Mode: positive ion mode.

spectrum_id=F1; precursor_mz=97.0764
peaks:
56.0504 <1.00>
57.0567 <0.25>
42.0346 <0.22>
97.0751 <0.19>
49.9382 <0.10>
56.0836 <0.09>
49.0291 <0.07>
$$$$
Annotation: Composition C5H9N2+; not identified further. This scan alone may not settle the call. Eluted at 11.1 min.

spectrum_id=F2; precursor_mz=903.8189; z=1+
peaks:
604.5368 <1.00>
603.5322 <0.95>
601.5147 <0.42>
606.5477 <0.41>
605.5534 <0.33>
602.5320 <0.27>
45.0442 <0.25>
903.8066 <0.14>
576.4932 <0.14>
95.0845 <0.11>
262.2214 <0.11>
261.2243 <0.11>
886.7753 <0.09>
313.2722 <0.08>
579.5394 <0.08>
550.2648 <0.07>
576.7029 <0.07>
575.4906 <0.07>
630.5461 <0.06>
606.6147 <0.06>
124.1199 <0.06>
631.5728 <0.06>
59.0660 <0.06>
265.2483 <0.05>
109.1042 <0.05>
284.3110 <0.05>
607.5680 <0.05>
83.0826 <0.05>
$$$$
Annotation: Best ion formula, uncertain: C57H108NO6+. The selected precursor is its M+1 isotope peak. Eluted at 11.2 min.

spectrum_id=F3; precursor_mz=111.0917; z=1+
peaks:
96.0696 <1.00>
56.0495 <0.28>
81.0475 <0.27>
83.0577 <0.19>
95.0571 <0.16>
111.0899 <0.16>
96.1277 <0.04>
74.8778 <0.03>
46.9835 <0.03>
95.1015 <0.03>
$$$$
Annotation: Composition C6H11N2+; not identified further. This scan alone may not settle the call. Eluted at 11.3 min.

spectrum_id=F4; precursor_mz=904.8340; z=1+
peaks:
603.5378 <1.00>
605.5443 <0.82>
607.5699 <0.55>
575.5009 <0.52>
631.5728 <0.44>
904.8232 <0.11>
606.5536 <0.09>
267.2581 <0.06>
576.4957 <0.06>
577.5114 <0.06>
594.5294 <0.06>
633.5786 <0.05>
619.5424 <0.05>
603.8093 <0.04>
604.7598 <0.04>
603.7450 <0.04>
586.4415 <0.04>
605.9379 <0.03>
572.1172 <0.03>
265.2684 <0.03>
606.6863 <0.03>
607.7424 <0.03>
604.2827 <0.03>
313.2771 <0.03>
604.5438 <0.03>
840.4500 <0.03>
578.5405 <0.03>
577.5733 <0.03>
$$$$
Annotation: Composition C57H110NO6+; not identified further. This scan alone may not settle the call. Eluted at 11.5 min.

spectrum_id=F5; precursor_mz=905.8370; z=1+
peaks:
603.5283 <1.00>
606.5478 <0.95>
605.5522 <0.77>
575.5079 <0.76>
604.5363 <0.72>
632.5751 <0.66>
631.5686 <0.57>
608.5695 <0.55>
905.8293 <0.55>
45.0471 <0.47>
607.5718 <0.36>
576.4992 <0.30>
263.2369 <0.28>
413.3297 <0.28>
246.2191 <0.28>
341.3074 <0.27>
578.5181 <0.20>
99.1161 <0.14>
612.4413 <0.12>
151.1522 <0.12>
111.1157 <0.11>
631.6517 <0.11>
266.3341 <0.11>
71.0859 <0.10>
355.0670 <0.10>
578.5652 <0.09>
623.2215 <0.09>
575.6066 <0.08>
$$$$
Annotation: Best ion formula, uncertain: C57H110NO6+. The selected precursor is its M+1 isotope peak. Eluted at 11.5 min.

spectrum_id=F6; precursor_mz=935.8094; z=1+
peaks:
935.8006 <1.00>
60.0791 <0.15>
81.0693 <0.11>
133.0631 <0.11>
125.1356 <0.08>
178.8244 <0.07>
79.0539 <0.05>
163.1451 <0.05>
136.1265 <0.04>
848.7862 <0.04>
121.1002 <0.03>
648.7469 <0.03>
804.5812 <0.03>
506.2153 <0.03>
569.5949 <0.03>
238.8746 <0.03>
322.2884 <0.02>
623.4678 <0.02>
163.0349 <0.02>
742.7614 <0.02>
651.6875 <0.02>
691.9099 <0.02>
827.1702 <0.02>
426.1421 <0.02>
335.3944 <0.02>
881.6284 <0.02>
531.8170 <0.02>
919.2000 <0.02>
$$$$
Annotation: Low-mass fragments fit 121.1002 C9H13+, 81.0693 C6H9+, 79.0539 C6H7+. Eluted at 11.5 min.

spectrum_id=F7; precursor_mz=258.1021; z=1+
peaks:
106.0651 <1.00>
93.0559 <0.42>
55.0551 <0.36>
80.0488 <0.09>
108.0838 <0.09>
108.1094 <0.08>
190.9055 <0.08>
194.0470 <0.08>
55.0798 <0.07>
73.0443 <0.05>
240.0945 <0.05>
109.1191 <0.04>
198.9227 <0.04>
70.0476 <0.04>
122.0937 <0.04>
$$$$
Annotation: Low-mass fragments fit 106.0651 C7H8N+, 80.0488 C5H6N+. Eluted at 11.6 min.

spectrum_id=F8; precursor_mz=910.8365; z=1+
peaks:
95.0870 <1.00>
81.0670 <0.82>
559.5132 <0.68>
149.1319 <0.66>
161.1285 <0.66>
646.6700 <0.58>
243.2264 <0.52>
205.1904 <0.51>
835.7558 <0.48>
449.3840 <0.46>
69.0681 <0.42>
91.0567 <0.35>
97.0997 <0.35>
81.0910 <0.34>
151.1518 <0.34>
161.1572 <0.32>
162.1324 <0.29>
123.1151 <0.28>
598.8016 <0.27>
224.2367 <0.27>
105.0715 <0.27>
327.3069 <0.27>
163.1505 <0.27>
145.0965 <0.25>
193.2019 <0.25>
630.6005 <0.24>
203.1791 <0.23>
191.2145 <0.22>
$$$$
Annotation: Low-mass fragments fit 149.1319 C11H17+, 145.0965 C6H13N2O2+. Eluted at 11.6 min.

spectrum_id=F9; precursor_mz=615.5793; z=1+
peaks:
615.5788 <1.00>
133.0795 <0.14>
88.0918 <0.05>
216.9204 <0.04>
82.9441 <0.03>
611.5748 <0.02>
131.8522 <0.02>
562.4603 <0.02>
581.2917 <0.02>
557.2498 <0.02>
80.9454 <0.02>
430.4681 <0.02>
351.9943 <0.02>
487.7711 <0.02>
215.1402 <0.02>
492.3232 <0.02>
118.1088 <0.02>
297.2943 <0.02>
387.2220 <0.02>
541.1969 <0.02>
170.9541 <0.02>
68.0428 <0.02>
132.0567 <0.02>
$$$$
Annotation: Composition C38H76N2NaO2+; not identified further. This ion alone may not settle the call. Eluted at 11.7 min.

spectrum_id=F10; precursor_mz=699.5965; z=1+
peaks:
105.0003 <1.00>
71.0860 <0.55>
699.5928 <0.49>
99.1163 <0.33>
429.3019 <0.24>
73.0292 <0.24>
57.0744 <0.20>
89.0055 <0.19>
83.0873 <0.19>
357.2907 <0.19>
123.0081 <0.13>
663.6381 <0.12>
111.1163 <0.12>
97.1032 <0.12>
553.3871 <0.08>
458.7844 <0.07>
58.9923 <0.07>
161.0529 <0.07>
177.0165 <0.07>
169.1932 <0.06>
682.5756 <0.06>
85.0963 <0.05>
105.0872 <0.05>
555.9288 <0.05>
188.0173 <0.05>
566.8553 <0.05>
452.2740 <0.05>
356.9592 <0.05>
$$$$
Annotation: Low-mass fragments fit 111.1163 C8H15+, 99.1163 C7H15+. Eluted at 11.9 min.

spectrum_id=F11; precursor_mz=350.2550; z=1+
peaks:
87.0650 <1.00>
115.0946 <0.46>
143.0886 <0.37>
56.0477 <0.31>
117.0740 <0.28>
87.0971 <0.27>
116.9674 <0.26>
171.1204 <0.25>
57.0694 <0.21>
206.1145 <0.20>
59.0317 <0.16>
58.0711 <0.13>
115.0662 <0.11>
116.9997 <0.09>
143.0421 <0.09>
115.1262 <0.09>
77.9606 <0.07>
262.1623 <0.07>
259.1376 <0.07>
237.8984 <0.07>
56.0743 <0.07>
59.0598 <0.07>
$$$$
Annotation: Low-mass fragments fit 59.0598 C2H7N2+, 57.0694 C4H9+. Eluted at 11.9 min.

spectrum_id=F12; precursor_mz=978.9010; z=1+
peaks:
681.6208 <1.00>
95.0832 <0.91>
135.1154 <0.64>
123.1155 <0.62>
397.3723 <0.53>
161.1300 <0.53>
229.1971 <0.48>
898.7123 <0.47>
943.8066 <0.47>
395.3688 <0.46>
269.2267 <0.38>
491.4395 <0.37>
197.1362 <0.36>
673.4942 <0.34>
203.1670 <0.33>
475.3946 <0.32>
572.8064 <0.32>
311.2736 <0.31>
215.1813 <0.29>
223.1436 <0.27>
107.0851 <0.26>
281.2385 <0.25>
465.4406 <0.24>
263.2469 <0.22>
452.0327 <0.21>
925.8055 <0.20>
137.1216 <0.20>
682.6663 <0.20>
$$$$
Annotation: Low-mass fragments fit 107.0851 C8H11+. Eluted at 12.0 min.

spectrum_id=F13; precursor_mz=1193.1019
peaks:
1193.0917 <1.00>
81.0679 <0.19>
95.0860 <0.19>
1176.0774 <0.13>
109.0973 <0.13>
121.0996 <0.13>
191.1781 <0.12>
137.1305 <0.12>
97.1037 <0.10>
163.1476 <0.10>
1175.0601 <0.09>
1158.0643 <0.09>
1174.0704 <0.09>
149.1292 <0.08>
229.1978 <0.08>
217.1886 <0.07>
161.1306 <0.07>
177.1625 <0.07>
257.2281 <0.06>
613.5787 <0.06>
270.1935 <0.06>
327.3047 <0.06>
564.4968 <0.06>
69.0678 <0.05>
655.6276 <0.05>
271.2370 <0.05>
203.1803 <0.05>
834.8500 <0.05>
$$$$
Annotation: Low-mass fragments fit 163.1476 C12H19+. Eluted at 12.1 min.

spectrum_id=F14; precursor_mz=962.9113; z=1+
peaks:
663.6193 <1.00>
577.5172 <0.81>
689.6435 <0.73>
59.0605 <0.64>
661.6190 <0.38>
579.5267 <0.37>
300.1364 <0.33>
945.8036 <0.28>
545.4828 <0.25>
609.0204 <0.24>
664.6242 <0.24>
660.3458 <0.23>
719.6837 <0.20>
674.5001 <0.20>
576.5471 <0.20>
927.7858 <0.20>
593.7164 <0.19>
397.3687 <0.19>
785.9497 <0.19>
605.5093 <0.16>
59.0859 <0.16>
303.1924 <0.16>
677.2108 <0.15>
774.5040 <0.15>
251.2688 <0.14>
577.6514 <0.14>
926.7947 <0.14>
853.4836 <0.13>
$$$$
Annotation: Composition C61H120NO6+; not identified further. Eluted at 12.1 min.

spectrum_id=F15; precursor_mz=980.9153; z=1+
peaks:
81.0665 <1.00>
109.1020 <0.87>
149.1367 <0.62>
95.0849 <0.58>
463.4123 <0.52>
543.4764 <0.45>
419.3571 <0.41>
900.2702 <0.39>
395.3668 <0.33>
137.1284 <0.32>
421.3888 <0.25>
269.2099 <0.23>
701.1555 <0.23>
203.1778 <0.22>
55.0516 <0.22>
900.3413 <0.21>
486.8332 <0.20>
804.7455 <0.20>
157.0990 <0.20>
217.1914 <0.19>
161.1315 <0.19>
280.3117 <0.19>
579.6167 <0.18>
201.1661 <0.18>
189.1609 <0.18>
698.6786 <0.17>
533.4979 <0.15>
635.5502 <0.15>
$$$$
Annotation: Low-mass fragments fit 161.1315 C12H17+, 95.0849 C7H11+. Eluted at 12.1 min.

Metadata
Species: Mus musculus
This injection: method: Q-TOF positive mode, MS/MS, CSH column
Dataset: Metabolomics Workbench ST000321 - GNPS - Effects of LGG on current drinkers gut metabolism
